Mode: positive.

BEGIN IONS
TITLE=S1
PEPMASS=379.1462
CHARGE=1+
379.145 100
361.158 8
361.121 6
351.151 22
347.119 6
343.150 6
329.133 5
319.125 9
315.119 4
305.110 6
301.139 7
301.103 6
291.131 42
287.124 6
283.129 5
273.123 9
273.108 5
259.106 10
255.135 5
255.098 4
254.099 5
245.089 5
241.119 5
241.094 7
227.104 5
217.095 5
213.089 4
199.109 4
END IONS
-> Best ion formula, uncertain: C18H23N2O7+. Estimated probability 0.89. Eluted at 297 s.
Peak formulas, by exact mass: 199.109 = C14H15O+; 213.089 = C14H13O2+; 217.095 = C12H13N2O2+; 227.104 = C15H15O2+; 241.094 = C14H13N2O2+; 241.119 = C16H17O2+; 245.089 = C13H13N2O3+; 254.099 = C12H16NO5+; 255.098 = C16H15O3+; 255.135 = C17H19O2+; 259.106 = C14H15N2O3+; 273.108 = C16H17O4+; 287.124 = C17H19O4+ (CH4N2O3 lost); 291.131 = C15H19N2O4+ (C3H4O3 lost); 301.103 = C17H17O5+ (CH6N2O2 lost); 305.110 = C15H17N2O5+ (C3H6O2 lost); 319.125 = C16H19N2O5+ (C2H4O2 lost); 347.119 = C17H19N2O6+ (CH4O lost); 351.151 = C17H23N2O6+ (CO lost); 379.145 = precursor

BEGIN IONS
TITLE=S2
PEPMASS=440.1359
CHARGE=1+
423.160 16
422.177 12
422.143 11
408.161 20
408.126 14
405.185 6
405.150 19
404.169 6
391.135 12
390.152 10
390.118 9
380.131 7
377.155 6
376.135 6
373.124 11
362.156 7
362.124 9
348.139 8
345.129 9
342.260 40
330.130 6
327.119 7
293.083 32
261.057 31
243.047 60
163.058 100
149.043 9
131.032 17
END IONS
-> Small ions: 163.058 C6H11O5+, 149.043 C5H9O5+, 131.032 C5H7O4+. Eluted at 298 s.

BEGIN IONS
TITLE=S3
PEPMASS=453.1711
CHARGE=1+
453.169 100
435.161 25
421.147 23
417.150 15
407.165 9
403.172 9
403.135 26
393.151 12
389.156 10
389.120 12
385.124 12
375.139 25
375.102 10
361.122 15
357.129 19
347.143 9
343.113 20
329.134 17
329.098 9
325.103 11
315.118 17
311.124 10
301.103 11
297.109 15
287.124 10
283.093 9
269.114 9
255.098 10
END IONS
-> Likely formula C22H28O10 ([M+H]+, ion C22H29O10+). Estimated probability 0.84. Eluted at 300 s.
Peak formulas, by exact mass: 255.098 = C16H15O3+; 269.114 = C17H17O3+; 287.124 = C17H19O4+; 301.103 = C17H17O5+; 311.124 = C19H19O4+; 315.118 = C18H19O5+; 325.103 = C19H17O5+; 329.134 = C19H21O5+; 343.113 = C19H19O6+; 357.129 = C20H21O6+ (C2H8O4 lost); 375.102 = C19H19O8+ (C3H10O2 lost); 375.139 = C20H23O7+ (C2H6O3 lost); 385.124 = C21H21O7+ (CH8O3 lost); 389.156 = C21H25O7+ (CH2O2 + H2O lost); 403.135 = C21H23O8+ (CH6O2 lost); 407.165 = C21H27O8+ (CH2O2 lost); 417.150 = C22H25O8+ (2 H2O lost); 435.161 = C22H27O9+ (H2O lost); 453.169 = precursor

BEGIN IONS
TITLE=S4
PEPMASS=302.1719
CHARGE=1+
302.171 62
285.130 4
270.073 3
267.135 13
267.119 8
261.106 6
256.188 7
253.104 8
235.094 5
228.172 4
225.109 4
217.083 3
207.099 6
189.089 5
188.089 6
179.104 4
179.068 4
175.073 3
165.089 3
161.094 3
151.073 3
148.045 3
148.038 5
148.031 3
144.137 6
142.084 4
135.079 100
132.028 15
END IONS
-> Neutral losses: H2O + NH3 to 267.135. Small ions: 144.137 C8H18NO+, 135.079 C9H11O+. Candidate ion formulas, none certain: C18H24NO3+ (score 0.33, explains 51%). Eluted at 300 s.

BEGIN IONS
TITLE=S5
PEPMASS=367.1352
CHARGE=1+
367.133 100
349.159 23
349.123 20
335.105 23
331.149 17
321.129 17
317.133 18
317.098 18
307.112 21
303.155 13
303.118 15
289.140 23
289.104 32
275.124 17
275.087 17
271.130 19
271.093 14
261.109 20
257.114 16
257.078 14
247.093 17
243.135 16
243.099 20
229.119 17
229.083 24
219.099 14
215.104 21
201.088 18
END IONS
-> Likely formula C18H22O8 ([M+H]+, ion C18H23O8+). Estimated probability 0.86. Eluted at 301 s.
Peak formulas, by exact mass: 201.088 = C13H13O2+; 215.104 = C14H15O2+; 219.099 = C13H15O3+; 229.083 = C14H13O3+; 229.119 = C15H17O2+; 243.099 = C15H15O3+; 243.135 = C16H19O2+; 247.093 = C14H15O4+; 257.078 = C15H13O4+; 257.114 = C16H17O3+; 261.109 = C15H17O4+; 271.093 = C16H15O4+ (C2H8O4 lost); 271.130 = C17H19O3+ (CH4O5 lost); 275.124 = C16H19O4+ (C2H4O4 lost); 289.104 = C16H17O5+ (C2H6O3 lost); 289.140 = C17H21O4+ (CH2O4 lost); 303.118 = C17H19O5+ (CH2O2 + H2O lost); 317.098 = C17H17O6+ (CH6O2 lost); 321.129 = C17H21O6+ (CH2O2 lost); 349.123 = C18H21O7+ (H2O lost); 367.133 = precursor

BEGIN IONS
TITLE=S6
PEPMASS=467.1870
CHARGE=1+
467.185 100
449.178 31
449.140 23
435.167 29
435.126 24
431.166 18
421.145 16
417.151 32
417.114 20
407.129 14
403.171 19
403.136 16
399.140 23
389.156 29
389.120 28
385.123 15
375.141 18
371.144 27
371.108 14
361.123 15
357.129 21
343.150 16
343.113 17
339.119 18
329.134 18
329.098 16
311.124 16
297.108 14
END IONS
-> Likely formula C23H30O10 ([M+H]+, ion C23H31O10+). Estimated probability 0.83. Eluted at 302 s.
Peak formulas, by exact mass: 329.134 = C19H21O5+; 339.119 = C20H19O5+; 343.150 = C20H23O5+; 357.129 = C20H21O6+; 361.123 = C19H21O7+; 371.108 = C20H19O7+ (C3H12O3 lost); 371.144 = C21H23O6+ (C2H8O4 lost); 375.141 = C20H23O7+ (C3H8O3 lost); 385.123 = C21H21O7+ (C2H10O3 lost); 389.120 = C20H21O8+ (C3H10O2 lost); 389.156 = C21H25O7+ (C2H6O3 lost); 399.140 = C22H23O7+ (CH8O3 lost); 403.171 = C22H27O7+ (CH2O2 + H2O lost); 407.129 = C20H23O9+ (C3H8O lost); 417.151 = C22H25O8+ (CH6O2 lost); 421.145 = C21H25O9+ (C2H6O lost); 431.166 = C23H27O8+ (2 H2O lost); 467.185 = precursor

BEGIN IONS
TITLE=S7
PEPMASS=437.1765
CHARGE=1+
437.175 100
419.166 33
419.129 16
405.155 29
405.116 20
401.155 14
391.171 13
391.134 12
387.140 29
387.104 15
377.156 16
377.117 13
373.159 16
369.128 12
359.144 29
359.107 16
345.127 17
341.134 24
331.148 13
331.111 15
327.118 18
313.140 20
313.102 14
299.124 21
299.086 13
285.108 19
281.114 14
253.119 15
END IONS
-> Likely formula C22H28O9 ([M+H]+, ion C22H29O9+). Estimated probability 0.90. Eluted at 304 s.
Peak formulas, by exact mass: 253.119 = C17H17O2+; 285.108 = C17H17O4+; 299.124 = C18H19O4+; 313.140 = C19H21O4+; 341.134 = C20H21O5+ (C2H8O4 lost); 359.107 = C19H19O7+ (C3H10O2 lost); 359.144 = C20H23O6+ (C2H6O3 lost); 369.128 = C21H21O6+ (CH8O3 lost); 377.156 = C20H25O7+ (C2H4O2 lost); 387.140 = C21H23O7+ (CH6O2 lost); 391.134 = C20H23O8+ (C2H6O lost); 391.171 = C21H27O7+ (CH2O2 lost); 401.155 = C22H25O7+ (2 H2O lost); 419.166 = C22H27O8+ (H2O lost); 437.175 = precursor

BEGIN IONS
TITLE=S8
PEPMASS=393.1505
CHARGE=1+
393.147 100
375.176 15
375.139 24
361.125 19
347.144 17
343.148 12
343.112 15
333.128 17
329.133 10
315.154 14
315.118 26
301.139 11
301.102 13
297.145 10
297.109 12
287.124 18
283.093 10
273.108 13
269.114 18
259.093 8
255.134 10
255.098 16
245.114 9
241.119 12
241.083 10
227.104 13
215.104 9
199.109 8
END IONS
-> Likely formula C20H24O8 ([M+H]+, ion C20H25O8+). Estimated probability 0.87. Eluted at 307 s.
Peak formulas, by exact mass: 199.109 = C14H15O+; 215.104 = C14H15O2+; 227.104 = C15H15O2+; 241.083 = C15H13O3+; 241.119 = C16H17O2+; 245.114 = C15H17O3+; 255.098 = C16H15O3+; 255.134 = C17H19O2+; 259.093 = C15H15O4+; 269.114 = C17H17O3+; 273.108 = C16H17O4+; 283.093 = C17H15O4+; 287.124 = C17H19O4+; 297.109 = C18H17O4+ (C2H8O4 lost); 297.145 = C19H21O3+ (CH4O5 lost); 301.139 = C18H21O4+ (C2H4O4 lost); 315.118 = C18H19O5+ (C2H6O3 lost); 347.144 = C19H23O6+ (CH2O2 lost); 361.125 = C19H21O7+ (CH4O lost); 375.139 = C20H23O7+ (H2O lost); 393.147 = precursor

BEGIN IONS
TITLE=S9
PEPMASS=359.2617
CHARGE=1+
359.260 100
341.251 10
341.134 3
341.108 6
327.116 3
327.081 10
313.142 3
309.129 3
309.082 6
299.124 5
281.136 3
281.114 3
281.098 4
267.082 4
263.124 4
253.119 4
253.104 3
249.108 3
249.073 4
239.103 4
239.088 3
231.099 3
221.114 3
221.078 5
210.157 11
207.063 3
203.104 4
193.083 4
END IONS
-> Neutral losses: H2O to 341.251. Eluted at 313 s.

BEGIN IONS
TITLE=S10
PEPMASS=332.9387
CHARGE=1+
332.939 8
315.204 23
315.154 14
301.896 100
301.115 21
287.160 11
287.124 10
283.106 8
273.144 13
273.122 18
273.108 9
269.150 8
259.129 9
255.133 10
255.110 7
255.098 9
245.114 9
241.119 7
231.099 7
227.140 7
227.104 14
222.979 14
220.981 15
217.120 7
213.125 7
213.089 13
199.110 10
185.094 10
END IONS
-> Neutral losses: CH5N to 301.896. Eluted at 315 s.

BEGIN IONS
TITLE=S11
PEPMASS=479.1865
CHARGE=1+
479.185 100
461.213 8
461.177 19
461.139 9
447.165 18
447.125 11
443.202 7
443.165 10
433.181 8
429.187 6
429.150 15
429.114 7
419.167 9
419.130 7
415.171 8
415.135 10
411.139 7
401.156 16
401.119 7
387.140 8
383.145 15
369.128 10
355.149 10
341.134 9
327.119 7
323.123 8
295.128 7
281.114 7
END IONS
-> Likely formula C24H30O10 ([M+H]+, ion C24H31O10+). Estimated probability 0.83. Eluted at 323 s.
Peak formulas, by exact mass: 281.114 = C18H17O3+; 295.128 = C19H19O3+; 327.119 = C19H19O5+; 341.134 = C20H21O5+; 355.149 = C21H23O5+; 369.128 = C21H21O6+; 383.145 = C22H23O6+ (C2H8O4 lost); 387.140 = C21H23O7+ (C3H8O3 lost); 401.119 = C21H21O8+ (C3H10O2 lost); 401.156 = C22H25O7+ (C2H6O3 lost); 411.139 = C23H23O7+ (CH8O3 lost); 415.135 = C22H23O8+ (C2H8O2 lost); 415.171 = C23H27O7+ (CH2O2 + H2O lost); 419.130 = C21H23O9+ (C3H8O lost); 429.150 = C23H25O8+ (CH6O2 lost); 433.181 = C23H29O8+ (CH2O2 lost); 443.165 = C24H27O8+ (2 H2O lost); 461.177 = C24H29O9+ (H2O lost); 479.185 = precursor

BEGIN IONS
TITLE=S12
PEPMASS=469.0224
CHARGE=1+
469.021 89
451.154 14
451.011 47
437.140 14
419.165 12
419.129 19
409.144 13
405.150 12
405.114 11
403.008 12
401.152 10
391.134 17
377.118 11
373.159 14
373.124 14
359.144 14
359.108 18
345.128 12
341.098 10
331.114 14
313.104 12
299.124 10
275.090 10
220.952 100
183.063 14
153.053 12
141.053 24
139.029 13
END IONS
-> Neutral losses: H2O to 451.011. Small ions: 153.053 C8H9O3+, 141.053 C7H9O3+. Eluted at 325 s.

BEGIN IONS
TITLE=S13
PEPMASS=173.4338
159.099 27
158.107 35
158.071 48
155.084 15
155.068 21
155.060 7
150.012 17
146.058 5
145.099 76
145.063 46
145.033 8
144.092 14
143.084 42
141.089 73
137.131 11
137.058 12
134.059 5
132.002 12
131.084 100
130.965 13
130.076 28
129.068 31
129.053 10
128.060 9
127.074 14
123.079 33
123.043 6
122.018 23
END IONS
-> No confident match or formula. Eluted at 332 s.

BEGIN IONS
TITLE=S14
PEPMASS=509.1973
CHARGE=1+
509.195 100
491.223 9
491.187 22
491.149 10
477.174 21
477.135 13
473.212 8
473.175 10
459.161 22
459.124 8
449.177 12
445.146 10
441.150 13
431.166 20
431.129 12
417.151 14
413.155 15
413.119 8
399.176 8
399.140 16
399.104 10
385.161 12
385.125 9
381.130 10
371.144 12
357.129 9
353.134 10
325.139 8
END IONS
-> Best ion formula, uncertain: C25H33O11+. Estimated probability 0.75. Eluted at 334 s.
Peak formulas, by exact mass: 325.139 = C20H21O4+; 357.129 = C20H21O6+; 371.144 = C21H23O6+; 381.130 = C22H21O6+; 385.161 = C22H25O6+; 399.140 = C22H23O7+; 399.176 = C23H27O6+; 413.119 = C22H21O8+ (C3H12O3 lost); 413.155 = C23H25O7+ (C2H8O4 lost); 417.151 = C22H25O8+ (C3H8O3 lost); 431.129 = C22H23O9+ (C3H10O2 lost); 431.166 = C23H27O8+ (C2H6O3 lost); 441.150 = C24H25O8+ (CH8O3 lost); 459.161 = C24H27O9+ (CH6O2 lost); 473.175 = C25H29O9+ (2 H2O lost); 491.187 = C25H31O10+ (H2O lost); 509.195 = precursor

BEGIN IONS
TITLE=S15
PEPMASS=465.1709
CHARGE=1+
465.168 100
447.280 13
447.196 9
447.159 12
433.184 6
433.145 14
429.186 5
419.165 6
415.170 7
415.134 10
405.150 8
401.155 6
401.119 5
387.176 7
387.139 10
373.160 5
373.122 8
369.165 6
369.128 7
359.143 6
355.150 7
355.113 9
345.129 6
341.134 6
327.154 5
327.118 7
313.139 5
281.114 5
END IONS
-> Likely formula C23H28O10 ([M+H]+, ion C23H29O10+). Estimated probability 0.87. Eluted at 336 s.
Peak formulas, by exact mass: 281.114 = C18H17O3+; 313.139 = C19H21O4+; 327.118 = C19H19O5+; 327.154 = C20H23O4+; 341.134 = C20H21O5+; 345.129 = C19H21O6+; 355.113 = C20H19O6+; 355.150 = C21H23O5+; 359.143 = C20H23O6+; 369.128 = C21H21O6+ (C2H8O4 lost); 369.165 = C22H25O5+ (CH4O5 lost); 373.122 = C20H21O7+ (C3H8O3 lost); 373.160 = C21H25O6+ (C2H4O4 lost); 387.139 = C21H23O7+ (C2H6O3 lost); 387.176 = C22H27O6+ (CH2O4 lost); 401.119 = C21H21O8+ (C2H8O2 lost); 401.155 = C22H25O7+ (CH2O2 + H2O lost); 405.150 = C21H25O8+ (C2H4O2 lost); 415.134 = C22H23O8+ (CH6O2 lost); 419.165 = C22H27O8+ (CH2O2 lost); 433.145 = C22H25O9+ (CH4O lost); 447.159 = C23H27O9+ (H2O lost); 465.168 = precursor

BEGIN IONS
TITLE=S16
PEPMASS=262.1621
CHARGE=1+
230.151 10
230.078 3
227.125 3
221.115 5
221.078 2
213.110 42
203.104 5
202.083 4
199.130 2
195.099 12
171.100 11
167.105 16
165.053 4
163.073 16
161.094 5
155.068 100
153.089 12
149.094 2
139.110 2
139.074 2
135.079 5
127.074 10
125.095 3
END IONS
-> Likely formula C12H20O5 ([M+NH4]+, ion C12H24NO5+). Estimated probability 0.95. Eluted at 340 s.
Peak formulas, by exact mass: 127.074 = C7H11O2+; 135.079 = C9H11O+; 153.089 = C9H13O2+; 161.094 = C11H13O+; 163.073 = C10H11O2+ (C2H13NO3 lost); 167.105 = C10H15O2+ (C2H9NO3 lost); 171.100 = C9H15O3+ (C3H9NO2 lost); 195.099 = C11H15O3+ (CH9NO2 lost); 213.110 = C11H17O4+ (CH7NO lost)

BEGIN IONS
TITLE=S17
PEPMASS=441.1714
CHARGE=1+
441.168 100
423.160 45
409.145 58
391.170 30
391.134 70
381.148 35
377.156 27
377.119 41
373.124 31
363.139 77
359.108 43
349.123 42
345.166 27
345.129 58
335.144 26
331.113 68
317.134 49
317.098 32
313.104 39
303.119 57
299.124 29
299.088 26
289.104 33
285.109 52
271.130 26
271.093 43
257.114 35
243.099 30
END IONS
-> Likely formula C21H28O10 ([M+H]+, ion C21H29O10+). Estimated probability 0.86. Eluted at 341 s.
Peak formulas, by exact mass: 243.099 = C15H15O3+; 257.114 = C16H17O3+; 271.130 = C17H19O3+; 289.104 = C16H17O5+; 299.124 = C18H19O4+; 303.119 = C17H19O5+; 313.104 = C18H17O5+; 317.134 = C18H21O5+; 331.113 = C18H19O6+; 335.144 = C18H23O6+; 345.129 = C19H21O6+ (C2H8O4 lost); 345.166 = C20H25O5+ (CH4O5 lost); 349.123 = C18H21O7+ (C3H8O3 lost); 359.108 = C19H19O7+ (C2H10O3 lost); 363.139 = C19H23O7+ (C2H6O3 lost); 373.124 = C20H21O7+ (CH8O3 lost); 377.119 = C19H21O8+ (C2H8O2 lost); 377.156 = C20H25O7+ (CH2O2 + H2O lost); 391.134 = C20H23O8+ (CH6O2 lost); 409.145 = C20H25O9+ (CH4O lost); 423.160 = C21H27O9+ (H2O lost); 441.168 = precursor

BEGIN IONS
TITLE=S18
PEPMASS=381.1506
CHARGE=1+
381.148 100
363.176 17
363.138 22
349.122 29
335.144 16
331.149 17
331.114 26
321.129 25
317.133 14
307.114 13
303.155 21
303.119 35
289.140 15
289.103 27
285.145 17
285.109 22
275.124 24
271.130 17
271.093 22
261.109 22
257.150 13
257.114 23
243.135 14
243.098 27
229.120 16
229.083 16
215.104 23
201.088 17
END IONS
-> Likely formula C19H24O8 ([M+H]+, ion C19H25O8+). Estimated probability 0.87. Eluted at 344 s.
Peak formulas, by exact mass: 201.088 = C13H13O2+; 215.104 = C14H15O2+; 229.083 = C14H13O3+; 229.120 = C15H17O2+; 243.098 = C15H15O3+; 243.135 = C16H19O2+; 257.114 = C16H17O3+; 257.150 = C17H21O2+; 261.109 = C15H17O4+; 271.093 = C16H15O4+; 271.130 = C17H19O3+; 275.124 = C16H19O4+; 285.109 = C17H17O4+ (C2H8O4 lost); 285.145 = C18H21O3+ (CH4O5 lost); 289.103 = C16H17O5+ (C3H8O3 lost); 289.140 = C17H21O4+ (C2H4O4 lost); 303.119 = C17H19O5+ (C2H6O3 lost); 303.155 = C18H23O4+ (CH2O4 lost); 307.114 = C16H19O6+ (C3H6O2 lost); 321.129 = C17H21O6+ (C2H4O2 lost); 331.114 = C18H19O6+ (CH6O2 lost); 335.144 = C18H23O6+ (CH2O2 lost); 363.138 = C19H23O7+ (H2O lost); 381.148 = precursor

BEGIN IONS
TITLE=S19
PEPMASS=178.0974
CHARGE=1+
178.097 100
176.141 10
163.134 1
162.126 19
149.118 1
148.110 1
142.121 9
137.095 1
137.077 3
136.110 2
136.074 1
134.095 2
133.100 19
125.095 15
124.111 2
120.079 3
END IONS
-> Neutral losses: HCl to 142.121. Small ions: 142.121 C8H16NO+, 136.074 C8H10NO+, 134.095 C9H12N+, 133.100 C10H13+, 125.095 C8H13O+, 120.079 C8H10N+. Eluted at 346 s.

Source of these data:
Mass spectrometer: Orbitrap Fusion
Preparation in this study: Positive mode LC-MS/MS on an Orbitrap Fusion; MS2 acquisition.
Method: positive mode, MS2, Orbitrap Fusion
Project: DOM Interlab-LCMS 2021 - lab20
Repository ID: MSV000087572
